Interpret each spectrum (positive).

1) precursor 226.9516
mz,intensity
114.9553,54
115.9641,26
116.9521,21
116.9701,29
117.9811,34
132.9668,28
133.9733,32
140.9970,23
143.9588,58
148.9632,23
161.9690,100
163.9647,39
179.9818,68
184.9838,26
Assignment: Likely inorganic or metal-containing ion. (p = 0.80). Retention time: 10.0 min.

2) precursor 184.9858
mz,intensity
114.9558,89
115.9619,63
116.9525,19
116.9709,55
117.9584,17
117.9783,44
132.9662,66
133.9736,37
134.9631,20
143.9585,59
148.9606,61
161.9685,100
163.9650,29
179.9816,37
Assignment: Likely inorganic or metal-containing ion. (p = 0.80). Retention time: 10.0 min.

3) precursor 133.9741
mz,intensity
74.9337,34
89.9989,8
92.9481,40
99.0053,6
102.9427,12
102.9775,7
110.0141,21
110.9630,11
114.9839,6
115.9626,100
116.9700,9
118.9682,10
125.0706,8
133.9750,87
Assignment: Likely inorganic or metal-containing ion. (p = 0.80). Retention time: 10.0 min.

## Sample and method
Source: Escherichia coli
Acquired on: maXis 4G
Preparation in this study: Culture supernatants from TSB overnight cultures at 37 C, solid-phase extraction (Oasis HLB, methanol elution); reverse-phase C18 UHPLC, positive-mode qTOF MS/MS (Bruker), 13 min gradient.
Material: culture supernatant
Extract: solid-phase extraction, methanol eluate
Medium: tryptic soy broth
Dataset: AMG Bloom Attack
Keywords: bacteria, cultures, bloom
